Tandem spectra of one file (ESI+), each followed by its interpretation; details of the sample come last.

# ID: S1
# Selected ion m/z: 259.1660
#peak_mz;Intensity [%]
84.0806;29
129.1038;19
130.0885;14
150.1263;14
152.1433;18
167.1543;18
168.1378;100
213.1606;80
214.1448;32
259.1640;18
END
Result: Ion formula probably C12H23N2O4+. This scan alone may not settle the call. Eluted at 0.3 min.

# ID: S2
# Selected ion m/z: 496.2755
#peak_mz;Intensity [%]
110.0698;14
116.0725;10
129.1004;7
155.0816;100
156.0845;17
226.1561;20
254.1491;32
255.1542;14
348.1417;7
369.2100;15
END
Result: By mass alone: 155.0816 C7H11N2O2+. No confident formula. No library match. Eluted at 2.6 min.

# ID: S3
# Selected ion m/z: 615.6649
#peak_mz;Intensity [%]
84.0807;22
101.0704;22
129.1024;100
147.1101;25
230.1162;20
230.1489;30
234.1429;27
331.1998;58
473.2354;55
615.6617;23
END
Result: By mass alone: 129.1024 C6H13N2O+, 101.0704 C4H9N2O+, 84.0807 C5H10N+. No confident formula. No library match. Eluted at 2.7 min.

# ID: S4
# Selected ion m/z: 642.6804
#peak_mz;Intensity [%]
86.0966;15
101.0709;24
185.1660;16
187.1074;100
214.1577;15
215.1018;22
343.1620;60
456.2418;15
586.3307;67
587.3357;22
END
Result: By mass alone: 101.0709 C4H9N2O+, 86.0966 C5H12N+. No confident formula. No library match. Eluted at 3.5 min.

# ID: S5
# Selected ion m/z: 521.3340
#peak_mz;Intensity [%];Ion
86.0959;67;C5H12N+
166.0869;13;C9H12NO2+
182.0802;11;C9H12NO3+
199.1804;100;C11H23N2O+
200.1827;17;
227.1753;62;C12H23N2O2+
228.1780;16;
231.1106;16;
277.1176;21;C14H17N2O4+
295.1659;26;C15H23N2O4+
END
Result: Likely formula C27H44N4O6 ([M+H]+, ion C27H45N4O6+). This scan alone may not settle the call. Confidence 0.90. Eluted at 3.8 min.

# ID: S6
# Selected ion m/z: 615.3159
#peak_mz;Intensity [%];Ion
313.1515;18;
325.1533;21;C19H21N2O3+
365.1462;100;
366.1555;38;C19H23N2NaO4+•
367.1557;13;
490.2298;54;C26H33N3NaO5+
491.2349;21;
492.2451;12;C26H35N3NaO5+
613.3015;68;
615.3160;67;C33H44N4NaO6+ precursor
END
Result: Tentatively Urobilinogen, CCC1=C(C)C(Cc2[nH]c(Cc3[nH]c(CC4NC(=O)C(C)=C4CC)c(C)c3CCC(=O)O)c(CCC(=O)O)c2C)NC1=O (C33H44N4O6, [M+Na]+). Confidence 0.60. Eluted at 4.3 min.
Chance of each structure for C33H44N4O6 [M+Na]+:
- Urobilinogen, CCC1=C(C)C(Cc2[nH]c(Cc3[nH]c(CC4NC(=O)C(C)=C4CC)c(C)c3CCC(=O)O)c(CCC(=O)O)c2C)NC1=O: 0.60
- CCC1=C(C)C(Cc2[nH]c(Cc3[nH]c(CC4NC(=O)C(CC)=C4C)c(C)c3CCC(=O)O)c(CCC(=O)O)c2C)NC1=O: 0.05
- something else: 0.35

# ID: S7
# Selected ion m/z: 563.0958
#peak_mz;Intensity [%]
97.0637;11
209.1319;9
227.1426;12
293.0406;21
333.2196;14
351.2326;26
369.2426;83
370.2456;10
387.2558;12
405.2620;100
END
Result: Ion formula C30H20NaO10+; adduct and structure open. This scan alone may not settle the call. Some main peaks are unassigned, so the spectrum may be mixed. Eluted at 4.6 min.

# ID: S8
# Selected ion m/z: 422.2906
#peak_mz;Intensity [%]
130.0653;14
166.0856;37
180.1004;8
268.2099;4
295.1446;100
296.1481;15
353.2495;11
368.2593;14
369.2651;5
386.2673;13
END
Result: Ion formula probably C24H40NO5+. This ion alone may not settle the call. Eluted at 5.2 min.

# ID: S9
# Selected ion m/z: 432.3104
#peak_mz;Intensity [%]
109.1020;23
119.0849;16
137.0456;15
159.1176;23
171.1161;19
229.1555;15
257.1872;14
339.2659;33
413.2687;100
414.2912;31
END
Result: Ion formula C26H42NO4+; adduct and structure open. Eluted at 5.6 min.

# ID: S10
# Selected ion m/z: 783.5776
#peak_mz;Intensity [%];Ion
337.2532;11;C24H33O+
339.2687;8;C24H35O+
355.2636;29;C24H35O2+
356.2670;8;
357.2792;100;C24H37O2+
358.2826;25;
373.2738;15;C24H37O3+
374.2773;4;
END
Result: Tentatively CC(CCC(=O)O)C1CCC2C3C(O)CC4CC(OC(=O)CCC(C)C5CCC6C7C(O)CC8CC(O)CCC8(C)C7CC(O)C56C)CCC4(C)C3CCC12C or a related isomer (C48H78O8, [M+H]+). Confidence 0.52. Eluted at 6.2 min.
Chance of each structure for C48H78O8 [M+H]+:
- CC(CCC(=O)O)C1CCC2C3C(O)CC4CC(OC(=O)CCC(C)C5CCC6C7C(O)CC8CC(O)CCC8(C)C7CC(O)C56C)CCC4(C)C3CCC12C: 0.38
- CC(CCC(=O)OC1CCC2(C)C(C1)CC(O)C1C2CC(O)C2(C)C(C(C)CCC(=O)O)CCC12)C1CCC2C3CCC4CC(O)CCC4(C)C3CC(O)C12C: 0.10
- CC(CCC(=O)OC1CCC2(C)C(C1)CC(O)C1C2CC(O)C2(C)C(C(C)CCC(=O)O)CCC12)C1CCC2C3C(O)CC4CC(O)CCC4(C)C3CCC12C: 0.07
- something else: 0.45

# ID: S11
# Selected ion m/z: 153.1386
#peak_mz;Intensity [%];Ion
96.0806;12;C6H10N+ (C3H7N lost)
98.0831;6;
107.0637;2;
110.0778;2;
111.0924;6;C6H11N2+ (C3H6 lost)
112.0987;2;
123.0909;3;C7H11N2+ (C2H6 lost)
125.1061;7;
151.1243;4;
153.1384;100;C9H17N2+ precursor
END
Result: Ion formula C9H17N2+; adduct and structure open. This scan alone may not settle the call. Confidence 0.98. Eluted at 12.1 min.

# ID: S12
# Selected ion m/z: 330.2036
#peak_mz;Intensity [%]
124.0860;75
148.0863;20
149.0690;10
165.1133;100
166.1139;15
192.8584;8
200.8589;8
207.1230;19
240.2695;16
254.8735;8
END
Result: By mass alone: 165.1133 C8H13N4+. No confident formula. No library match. Eluted at 12.2 min.

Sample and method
Source: Acinonyx jubatus
Mass spectrometer: maXis
This injection: material: feces; method: C18 UHPLC, maXis Q-TOF, positive mode; treatment: diet transition phase 2; extract: 50% methanol
Data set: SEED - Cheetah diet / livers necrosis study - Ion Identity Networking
